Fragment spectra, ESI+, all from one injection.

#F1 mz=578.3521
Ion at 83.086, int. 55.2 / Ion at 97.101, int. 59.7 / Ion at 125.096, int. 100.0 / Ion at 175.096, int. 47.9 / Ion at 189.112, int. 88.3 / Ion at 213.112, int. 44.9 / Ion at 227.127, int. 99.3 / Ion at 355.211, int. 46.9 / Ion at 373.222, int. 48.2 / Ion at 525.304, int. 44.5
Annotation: Best ion formula, uncertain: C28H52NO11+. RT = 4.9 min.
Annotated peaks: 83.086 = C6H11+; 97.101 = C7H13+; 175.096 = C8H15O4+; 189.112 = C9H17O4+; 213.112 = C11H17O4+; 227.127 = C12H19O4+; 355.211 = C19H31O6+; 373.222 = C19H33O7+; 525.304 = C28H45O9+ loss of 2 H2O + NH3

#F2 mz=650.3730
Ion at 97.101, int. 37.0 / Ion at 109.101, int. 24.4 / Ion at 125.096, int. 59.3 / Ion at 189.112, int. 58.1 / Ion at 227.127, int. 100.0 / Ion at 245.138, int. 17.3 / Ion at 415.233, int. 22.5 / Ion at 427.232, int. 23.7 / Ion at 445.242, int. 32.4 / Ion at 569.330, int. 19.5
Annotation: Best ion formula, uncertain: C31H56NO13+. RT = 5.0 min.
Annotated peaks: 97.101 = C7H13+; 109.101 = C8H13+; 189.112 = C9H17O4+; 227.127 = C12H19O4+; 245.138 = C12H21O5+; 415.233 = C21H35O8+; 427.232 = C22H35O8+; 445.242 = C22H37O9+; 569.330 = C30H49O10+ loss of CH7NO3

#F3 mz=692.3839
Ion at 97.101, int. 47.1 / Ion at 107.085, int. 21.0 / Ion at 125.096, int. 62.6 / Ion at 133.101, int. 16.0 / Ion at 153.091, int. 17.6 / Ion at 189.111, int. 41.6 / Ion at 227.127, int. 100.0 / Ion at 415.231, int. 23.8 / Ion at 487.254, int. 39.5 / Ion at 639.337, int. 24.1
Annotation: Ion C33H58NO14+, likely [M+NH4]+ of C33H54O14; structure open. A better scan would help confirm this. RT = 5.0 min.
Annotated peaks: 97.101 = C7H13+; 107.085 = C8H11+; 133.101 = C10H13+; 153.091 = C9H13O2+; 189.111 = C9H17O4+; 227.127 = C12H19O4+; 415.231 = C21H35O8+; 487.254 = C24H39O10+; 639.337 = C33H51O12+ loss of 2 H2O + NH3

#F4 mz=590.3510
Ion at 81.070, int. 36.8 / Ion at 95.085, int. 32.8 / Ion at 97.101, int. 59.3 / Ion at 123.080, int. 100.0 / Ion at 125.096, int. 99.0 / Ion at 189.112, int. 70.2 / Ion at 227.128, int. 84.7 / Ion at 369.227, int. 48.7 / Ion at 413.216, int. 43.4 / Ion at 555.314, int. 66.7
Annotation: Best ion formula, uncertain: C29H52NO11+. RT = 5.0 min.
Annotated peaks: 81.070 = C6H9+; 95.085 = C7H11+; 97.101 = C7H13+; 123.080 = C8H11O+; 189.112 = C9H17O4+; 227.128 = C12H19O4+; 369.227 = C20H33O6+; 413.216 = C21H33O8+; 555.314 = C29H47O10+ loss of H2O + NH3

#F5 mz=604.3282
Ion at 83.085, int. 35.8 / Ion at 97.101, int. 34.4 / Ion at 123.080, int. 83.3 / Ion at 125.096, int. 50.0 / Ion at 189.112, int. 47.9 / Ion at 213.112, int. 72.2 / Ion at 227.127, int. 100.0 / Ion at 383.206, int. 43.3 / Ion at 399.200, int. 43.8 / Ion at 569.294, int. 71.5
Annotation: Small ions: 123.080 C8H11O+, 97.101 C7H13+, 83.085 C6H11+. Formula: undetermined. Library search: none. RT = 4.9 min

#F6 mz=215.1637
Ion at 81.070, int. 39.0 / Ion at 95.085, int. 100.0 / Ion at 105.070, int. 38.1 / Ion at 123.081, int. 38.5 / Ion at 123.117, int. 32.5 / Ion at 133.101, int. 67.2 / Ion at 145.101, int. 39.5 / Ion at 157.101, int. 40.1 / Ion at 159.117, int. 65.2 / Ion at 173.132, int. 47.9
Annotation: Best ion formula, uncertain: C12H23O3+. RT = 5.0 min.
Annotated peaks: 81.070 = C6H9+; 95.085 = C7H11+; 105.070 = C8H9+; 123.117 = C9H15+ loss of C3H8O3; 133.101 = C10H13+ loss of C2H10O3; 145.101 = C11H13+ loss of CH10O3

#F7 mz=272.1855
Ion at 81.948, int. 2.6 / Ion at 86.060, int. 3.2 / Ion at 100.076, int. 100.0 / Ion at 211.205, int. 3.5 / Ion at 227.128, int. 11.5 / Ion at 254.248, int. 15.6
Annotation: Best ion formula, uncertain: C14H26NO4+. RT = 5.0 min.
Annotated peaks: 100.076 = C5H10NO+; 227.128 = C12H19O4+ loss of C2H7N

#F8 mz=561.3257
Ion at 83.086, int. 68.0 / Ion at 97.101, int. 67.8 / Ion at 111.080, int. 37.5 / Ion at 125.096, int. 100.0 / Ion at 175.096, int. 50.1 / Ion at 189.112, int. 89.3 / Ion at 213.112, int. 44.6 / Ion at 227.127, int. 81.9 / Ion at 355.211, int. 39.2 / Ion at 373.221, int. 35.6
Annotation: Best ion formula, uncertain: C28H49O11+. RT = 4.9 min.
Annotated peaks: 83.086 = C6H11+; 97.101 = C7H13+; 111.080 = C7H11O+; 175.096 = C8H15O4+; 189.112 = C9H17O4+; 213.112 = C11H17O4+; 227.127 = C12H19O4+; 355.211 = C19H31O6+; 373.221 = C19H33O7+

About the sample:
Species named by the depositors: Homo sapiens
MS platform: Q Exactive
Material: surface swab
Extract: ethanol
Setting: house
Data set: Homechem LCMS data
Keywords: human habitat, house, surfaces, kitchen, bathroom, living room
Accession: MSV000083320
